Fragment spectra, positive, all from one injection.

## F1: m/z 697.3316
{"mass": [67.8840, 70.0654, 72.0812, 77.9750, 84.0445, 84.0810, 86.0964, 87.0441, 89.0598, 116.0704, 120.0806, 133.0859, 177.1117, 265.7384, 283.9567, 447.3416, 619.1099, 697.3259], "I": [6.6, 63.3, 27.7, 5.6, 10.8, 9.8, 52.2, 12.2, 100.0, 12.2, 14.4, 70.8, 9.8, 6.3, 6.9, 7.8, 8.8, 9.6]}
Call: Low-mass fragments fit 120.0806 C8H10N+, 116.0704 C5H10NO2+, 89.0598 C4H9O2+, 87.0441 C4H7O2+, 86.0964 C5H12N+, 84.0810 C5H10N+, 84.0445 C4H6NO+, 72.0812 C4H10N+, 70.0654 C4H8N+. Eluted at 2.6 min.

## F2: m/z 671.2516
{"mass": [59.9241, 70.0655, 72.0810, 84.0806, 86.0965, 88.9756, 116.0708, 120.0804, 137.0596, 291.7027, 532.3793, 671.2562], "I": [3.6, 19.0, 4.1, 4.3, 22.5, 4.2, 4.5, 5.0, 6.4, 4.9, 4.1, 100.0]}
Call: Tentative composition C35H40N2NaO10+. Another ion of the same compound would help confirm this. Eluted at 3.5 min.
Assigned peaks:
  m/z 671.2562 C35H40N2NaO10+ precursor
  m/z 137.0596 C8H9O2+
  m/z 120.0804 C8H10N+
  m/z 116.0708 C5H10NO2+
  m/z 86.0965 C5H12N+
  m/z 84.0806 C5H10N+
  m/z 72.0810 C4H10N+
  m/z 70.0655 C4H8N+

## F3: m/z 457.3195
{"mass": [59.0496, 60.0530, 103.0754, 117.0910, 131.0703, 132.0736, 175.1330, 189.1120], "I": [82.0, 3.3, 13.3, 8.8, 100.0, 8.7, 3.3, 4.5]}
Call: Likely formula C21H42O9 ([M+NH4]+, ion C21H46NO9+). What was isolated is the M+1 isotope of that ion. Eluted at 3.7 min.

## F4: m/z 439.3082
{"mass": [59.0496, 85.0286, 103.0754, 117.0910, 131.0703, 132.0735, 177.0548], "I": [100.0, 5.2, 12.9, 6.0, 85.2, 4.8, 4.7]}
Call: Ranked ion formulas (unconfirmed): C22H47O6S+ (score 0.13, explains 89%). Low-mass fragments fit 85.0286 C4H5O2+, 59.0496 C3H7O+. Eluted at 3.7 min.

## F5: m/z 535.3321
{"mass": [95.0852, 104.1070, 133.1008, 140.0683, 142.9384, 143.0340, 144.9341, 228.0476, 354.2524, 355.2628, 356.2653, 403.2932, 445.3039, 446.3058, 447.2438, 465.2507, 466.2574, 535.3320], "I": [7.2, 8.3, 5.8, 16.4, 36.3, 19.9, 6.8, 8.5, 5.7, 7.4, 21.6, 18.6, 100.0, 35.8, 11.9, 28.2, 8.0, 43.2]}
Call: Low-mass fragments fit 133.1008 C10H13+, 104.1070 C5H14NO+, 95.0852 C7H11+. Eluted at 4.1 min.

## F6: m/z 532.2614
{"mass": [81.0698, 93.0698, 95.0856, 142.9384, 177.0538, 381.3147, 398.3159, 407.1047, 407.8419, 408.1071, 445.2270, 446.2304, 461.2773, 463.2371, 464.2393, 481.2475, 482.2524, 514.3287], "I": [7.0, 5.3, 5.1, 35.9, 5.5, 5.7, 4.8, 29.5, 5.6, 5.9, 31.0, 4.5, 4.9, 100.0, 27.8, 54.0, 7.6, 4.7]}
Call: Low-mass fragments fit 95.0856 C7H11+, 93.0698 C7H9+, 81.0698 C6H9+. Eluted at 4.3 min.

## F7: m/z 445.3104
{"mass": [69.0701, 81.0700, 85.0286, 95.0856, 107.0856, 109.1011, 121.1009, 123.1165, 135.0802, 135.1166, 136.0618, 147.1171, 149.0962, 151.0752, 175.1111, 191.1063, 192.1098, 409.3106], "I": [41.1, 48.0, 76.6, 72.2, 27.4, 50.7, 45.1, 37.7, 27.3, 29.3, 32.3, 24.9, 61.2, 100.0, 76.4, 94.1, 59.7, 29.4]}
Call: Ranked ion formulas (unconfirmed): C31H41O2+ (score 0.48, explains 87%). Low-mass fragments fit 147.1171 C11H15+, 135.1166 C10H15+, 123.1165 C9H15+, 121.1009 C9H13+, 109.1011 C8H13+, 107.0856 C8H11+, 95.0856 C7H11+, 85.0286 C4H5O2+, 81.0700 C6H9+, 69.0701 C5H9+. Eluted at 4.9 min.

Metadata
Source: Mus musculus
MS platform: Q Exactive
Study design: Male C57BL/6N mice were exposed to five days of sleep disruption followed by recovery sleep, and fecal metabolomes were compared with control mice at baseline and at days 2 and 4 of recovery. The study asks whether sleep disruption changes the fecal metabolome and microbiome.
Method: C18 UHPLC, Q Exactive, positive mode
Material: feces
Strain: C57BL/6N
Dataset: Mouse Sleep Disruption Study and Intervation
Tags: Sleep Disruption
Repository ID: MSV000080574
